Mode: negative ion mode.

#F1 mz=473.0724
{59.0138, 9.8} (C2H3O2-)
{65.0032, 2.1}
{72.9932, 3.2}
{87.0088, 12.5} (C3H3O3-)
{89.0245, 1.8}
{91.0191, 5.7}
{93.0347, 3.3}
{101.0250, 1.7}
{103.0038, 2.6}
{109.0295, 40.4} (C6H5O2-)
{121.0295, 2.0}
{129.0344, 2.1}
{130.9987, 3.5}
{131.0501, 3.5}
{135.0452, 18.2} (C8H7O2-)
{143.0502, 28.1} (C10H7O-)
{145.0293, 3.7}
{146.0373, 8.2}
{147.0453, 20.8} (C9H7O2-)
{149.0091, 32.8} (C4H5O6-)
{159.0451, 2.3}
{161.0240, 1.9}
{179.0351, 24.2} (C9H7O4-)
{211.0768, 2.1}
{219.0300, 3.7}
{235.0765, 16.5} (C16H11O2-)
{251.0713, 10.4} (C16H11O3-)
{252.0768, 2.0}
{253.0868, 100.0} (C16H13O3-)
{254.0907, 10.0}
{293.0308, 3.4}
{297.0767, 44.0} (C17H13O5-)
{298.0804, 4.4}
{311.0402, 4.6}
{323.0560, 3.8}
{473.0709, 2.9} (C22H17O12- (precursor))
Assignment: [M-H]- of C22H18O12; probably Chicoric acid, O=C(C=Cc1ccc(O)c(O)c1)OC(C(=O)O)C(OC(=O)C=Cc1ccc(O)c(O)c1)C(=O)O or a near isomer. (p = 0.82). Energy setting: 27.5.
Possible structures for C22H18O12 [M-H]- (probability): 7% Chicoric acid, O=C(C=Cc1ccc(O)c(O)c1)OC(C(=O)O)C(OC(=O)C=Cc1ccc(O)c(O)c1)C(=O)O; 5% O=C(C=Cc1ccc2c(c1)C(C(=O)O)C(c1ccc(O)c(O)c1)O2)OC(C(=O)O)C(O)C(=O)O (in silico); 88% not listed

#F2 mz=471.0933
{59.0139, 14.0} (C2H3O2-)
{68.9983, 11.6} (C3HO2-)
{72.9930, 24.2} (C2HO3-)
{87.0088, 29.7} (C3H3O3-)
{112.9880, 69.0} (C4HO4-)
{117.0349, 18.1} (C8H5O-)
{119.0502, 97.9} (C8H7O-)
{127.0038, 13.3} (C5H3O4-)
{134.0374, 51.5} (C8H6O2-•)
{135.0456, 6.6} (C8H7O2-)
{145.0296, 67.3} (C9H5O2-)
{147.0452, 43.6} (C9H7O2-)
{149.0607, 21.5} (C9H9O2-)
{160.0167, 25.4}
{161.0238, 11.8}
{161.0604, 6.9} (C10H9O2-)
{162.0327, 23.7} (C9H6O3-•)
{163.0400, 33.8} (C9H7O3-)
{175.0400, 56.6} (C10H7O3-)
{177.0553, 10.0} (C10H9O3-)
{178.0271, 8.1}
{190.0272, 9.8}
{191.0713, 7.4} (C11H11O3-)
{193.0511, 24.0} (C10H9O4-)
{202.0272, 7.1}
{203.0352, 95.8} (C11H7O4-)
{205.0508, 20.1} (C11H9O4-)
{215.0350, 22.5} (C12H7O4-)
{233.0454, 81.6} (C12H9O5-)
{245.0451, 12.9}
{259.0245, 15.8} (C13H7O6-)
{277.0351, 100.0}
{278.0397, 7.0}
{289.0349, 13.7}
{307.0461, 86.1} (C14H11O8-)
{308.0502, 8.3}
Assignment: C23H19O11-; most likely C23H20O11 as [M-H]-. No structure assigned. (p = 1.00). Energy setting: 27.5.
Possible structures for C23H20O11 [M-H]- (probability): 16% COc1cc(C=CC(=O)OC(C(=O)O)C(OC(=O)C=Cc2ccc(O)cc2)C(=O)O)ccc1O (in silico); 84% not listed

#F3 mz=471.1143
{89.0396, 1.9}
{105.0346, 3.2}
{133.0296, 8.0} (C8H5O2-)
{149.0243, 1.1}
{176.0116, 1.0}
{177.0192, 100.0} (C9H5O4-)
{178.0226, 5.0}
{471.1143, 13.8} (C20H23O13- (precursor))
Assignment: Tentatively O=c1ccc2cc(OC3OC(COC4OCC(O)(CO)C4O)C(O)C(O)C3O)c(O)cc2o1 or a related isomer (C20H24O13, [M-H]-). Likely class: Coumarins and derivatives. (p = 0.52). Energy setting: 27.5.
Possible structures for C20H24O13 [M-H]- (probability): 7% O=c1ccc2cc(OC3OC(COC4OCC(O)(CO)C4O)C(O)C(O)C3O)c(O)cc2o1; 4% O=c1ccc2cc(O)c(OC3OC(COC4OCC(O)(CO)C4O)C(O)C(O)C3O)cc2o1; 89% not listed

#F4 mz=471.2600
{58.0060, 5.7}
{59.0138, 100.0} (C2H3O2-)
{71.0139, 2.6}
{72.9931, 9.1} (C2HO3-)
{81.0709, 2.1}
{83.0503, 1.4}
{87.0088, 45.5} (C3H3O3-)
{88.0120, 1.3}
{99.0086, 2.2}
{103.0038, 64.0} (C3H3O4-)
{107.0500, 1.0}
{107.0979, 1.0}
{109.0659, 1.0}
{111.0814, 3.0}
{112.9882, 6.3} (C4HO4-)
{119.0501, 1.3}
{120.9303, 1.0}
{125.0242, 1.1}
{130.9987, 32.0} (C4H3O5-)
{132.0012, 1.2}
{135.0453, 2.1}
{149.0091, 2.9}
{163.0394, 1.3}
{163.1140, 1.2}
{165.8380, 1.1}
{195.1754, 8.4} (C13H23O-)
{197.1182, 9.0} (C11H17O3-)
{209.1185, 5.6} (C12H17O3-)
{239.1655, 5.5} (C14H23O3-)
{291.1957, 2.4}
{309.2073, 9.7} (C18H29O4-)
{339.2538, 68.1}
{340.2567, 6.2}
{471.2606, 12.8} (C24H39O9- (precursor))
Assignment: Ion formula probably C24H39O9-. (p = 0.83). Energy setting: 27.5.

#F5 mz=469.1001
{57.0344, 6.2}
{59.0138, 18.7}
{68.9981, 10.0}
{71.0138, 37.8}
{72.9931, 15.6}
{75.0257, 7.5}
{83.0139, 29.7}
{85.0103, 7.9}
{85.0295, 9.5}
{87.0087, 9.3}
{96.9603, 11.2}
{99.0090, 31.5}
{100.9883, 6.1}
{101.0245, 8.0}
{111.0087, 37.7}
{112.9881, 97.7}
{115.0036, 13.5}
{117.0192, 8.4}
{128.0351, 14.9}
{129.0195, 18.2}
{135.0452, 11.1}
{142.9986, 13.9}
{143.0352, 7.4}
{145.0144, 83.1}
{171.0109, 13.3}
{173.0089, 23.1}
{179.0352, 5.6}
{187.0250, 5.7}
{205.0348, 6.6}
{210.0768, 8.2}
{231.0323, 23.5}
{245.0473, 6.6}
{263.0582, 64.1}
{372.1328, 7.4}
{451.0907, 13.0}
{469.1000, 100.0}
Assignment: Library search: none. Formula: undetermined. Losses from the precursor: H2O to 451.0907. Low-mass fragments fit 145.0144 C5H5O5-, 143.0352 C6H7O4-, 142.9986 C5H3O5-, 129.0195 C5H5O4-, 115.0036 C4H3O4-, 111.0087 C5H3O3-, 101.0245 C4H5O3-, 99.0090 C4H3O3-, 87.0087 C3H3O3-, 85.0295 C4H5O2-, 83.0139 C4H3O2-, 72.9931 C2HO3-, 71.0138 C3H3O2-, 59.0138 C2H3O2-, 57.0344 C3H5O-. Energy setting: 27.5.

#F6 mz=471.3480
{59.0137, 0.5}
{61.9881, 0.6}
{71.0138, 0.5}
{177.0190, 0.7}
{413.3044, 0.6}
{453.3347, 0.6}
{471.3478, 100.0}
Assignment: Ion formula probably C30H47O4-. Energy setting: 27.5.

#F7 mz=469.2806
{57.0345, 9.0} (C3H5O-)
{59.0138, 7.5} (C2H3O2-)
{68.9983, 4.2} (C3HO2-)
{69.0345, 8.1} (C4H5O-)
{71.0138, 12.0} (C3H3O2-)
{72.9932, 8.2} (C2HO3-)
{73.0393, 1.6}
{78.9590, 2.9}
{83.0139, 3.9}
{85.0295, 33.7} (C4H5O2-)
{87.0088, 12.9} (C3H3O3-)
{87.0451, 4.4} (C4H7O2-)
{97.0294, 13.7} (C5H5O2-)
{99.0089, 7.8} (C4H3O3-)
{111.0089, 4.3} (C5H3O3-)
{111.8901, 1.6}
{113.0242, 2.1}
{115.0400, 7.0} (C5H7O3-)
{129.0193, 25.2} (C5H5O4-)
{141.0194, 9.7} (C6H5O4-)
{144.1548, 1.7}
{159.0299, 5.5} (C6H7O5-)
{191.0560, 24.5} (C7H11O6-)
{196.8936, 1.9}
{198.0710, 1.7}
{209.0664, 4.0} (C7H13O7-)
{277.2170, 100.0}
{278.2206, 11.3}
{345.2432, 5.8}
{391.1910, 1.9}
{419.2436, 2.8}
{469.2796, 87.0} (C25H41O8- (precursor))
Assignment: Ion formula C25H41O8-; adduct and structure open. Likely class: Fatty Acyls. (p = 0.99). Energy setting: 27.5.

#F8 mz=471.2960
{59.0139, 2.4}
{186.0703, 1.4}
{277.2173, 100.0} (C18H29O2-)
{278.2205, 11.5}
{453.3413, 1.8}
Assignment: C25H43O8-; most likely C25H44O8 as [M-H]-. No structure assigned. (p = 0.72). Energy setting: 27.5.

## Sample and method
Species named by the depositors: Pterocarpus macrocarpus
Mass spectrometer: Q Exactive
Title: Reference metabolome of Pterocarpus macrocarpus, several tissues, redundant spectra removed
